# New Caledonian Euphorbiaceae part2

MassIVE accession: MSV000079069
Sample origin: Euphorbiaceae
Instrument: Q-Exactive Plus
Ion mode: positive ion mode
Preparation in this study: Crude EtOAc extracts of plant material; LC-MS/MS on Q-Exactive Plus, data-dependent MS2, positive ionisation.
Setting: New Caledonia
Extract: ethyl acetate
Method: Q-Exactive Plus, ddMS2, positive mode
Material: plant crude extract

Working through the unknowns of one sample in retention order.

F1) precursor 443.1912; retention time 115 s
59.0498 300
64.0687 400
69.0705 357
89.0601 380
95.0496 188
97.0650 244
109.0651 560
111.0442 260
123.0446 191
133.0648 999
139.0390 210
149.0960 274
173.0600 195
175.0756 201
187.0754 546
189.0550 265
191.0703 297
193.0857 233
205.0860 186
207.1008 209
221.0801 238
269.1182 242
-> Fragments with one fitting formula: 109.0651 C7H9O+, 89.0601 C4H9O2+, 69.0705 C5H9+. Possible markers: 89.0601 (polyethylene glycol unit). No confident formula. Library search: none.

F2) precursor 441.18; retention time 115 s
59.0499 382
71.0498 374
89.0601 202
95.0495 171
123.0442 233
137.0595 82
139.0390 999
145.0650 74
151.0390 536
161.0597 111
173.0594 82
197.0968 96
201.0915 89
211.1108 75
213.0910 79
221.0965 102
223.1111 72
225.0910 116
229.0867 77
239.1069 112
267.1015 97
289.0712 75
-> Fragments with one fitting formula: 139.0390 C7H7O3+, 123.0442 C7H7O2+, 71.0498 C4H7O+. No confident formula. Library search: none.

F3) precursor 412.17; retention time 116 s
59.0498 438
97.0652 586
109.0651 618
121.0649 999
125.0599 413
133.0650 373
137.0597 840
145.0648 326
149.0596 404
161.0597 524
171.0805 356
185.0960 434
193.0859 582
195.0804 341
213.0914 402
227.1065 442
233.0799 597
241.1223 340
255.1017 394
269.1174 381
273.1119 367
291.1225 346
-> Fragments with one fitting formula: 121.0649 C8H9O+, 109.0651 C7H9O+, 97.0652 C6H9O+. No confident formula. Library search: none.

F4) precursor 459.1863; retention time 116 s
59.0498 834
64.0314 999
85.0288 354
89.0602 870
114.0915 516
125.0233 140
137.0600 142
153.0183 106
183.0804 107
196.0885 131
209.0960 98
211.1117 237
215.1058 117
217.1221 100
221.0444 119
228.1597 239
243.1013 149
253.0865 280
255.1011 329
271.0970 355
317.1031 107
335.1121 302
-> Fragments with one fitting formula: 114.0915 C6H12NO+, 89.0602 C4H9O2+, 85.0288 C4H5O2+. Possible markers: 89.0602 (polyethylene glycol unit). No confident formula. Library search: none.

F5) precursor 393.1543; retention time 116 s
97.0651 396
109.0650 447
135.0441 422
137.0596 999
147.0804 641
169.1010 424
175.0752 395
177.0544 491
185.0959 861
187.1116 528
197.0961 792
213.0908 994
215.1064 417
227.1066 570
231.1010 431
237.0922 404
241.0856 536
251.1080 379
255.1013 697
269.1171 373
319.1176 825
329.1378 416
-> Fragments with one fitting formula: 169.1010 C13H13+, 109.0650 C7H9O+, 97.0651 C6H9O+. No confident formula. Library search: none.

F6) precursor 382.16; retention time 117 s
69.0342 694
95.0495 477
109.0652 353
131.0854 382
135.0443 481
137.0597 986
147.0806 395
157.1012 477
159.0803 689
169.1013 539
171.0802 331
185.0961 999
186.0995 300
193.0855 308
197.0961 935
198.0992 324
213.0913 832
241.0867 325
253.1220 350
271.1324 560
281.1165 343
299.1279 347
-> Fragments with one fitting formula: 169.1013 C13H13+, 159.0803 C11H11O+, 69.0342 C4H5O+. No confident formula. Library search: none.

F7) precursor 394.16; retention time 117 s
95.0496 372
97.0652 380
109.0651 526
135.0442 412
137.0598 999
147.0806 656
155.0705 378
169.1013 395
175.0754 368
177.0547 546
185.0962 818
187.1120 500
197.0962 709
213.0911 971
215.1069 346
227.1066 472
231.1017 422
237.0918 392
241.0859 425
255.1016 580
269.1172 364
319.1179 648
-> Likely calcium adduct ion: CaC12H31N2O8Na+.

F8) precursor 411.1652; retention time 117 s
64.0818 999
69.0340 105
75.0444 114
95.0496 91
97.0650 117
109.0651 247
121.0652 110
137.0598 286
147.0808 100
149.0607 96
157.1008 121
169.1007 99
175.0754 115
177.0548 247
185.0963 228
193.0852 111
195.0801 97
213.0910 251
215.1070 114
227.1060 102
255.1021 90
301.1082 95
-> Fragments with one fitting formula: 109.0651 C7H9O+, 97.0650 C6H9O+, 75.0444 C3H7O2+. No confident formula. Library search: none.
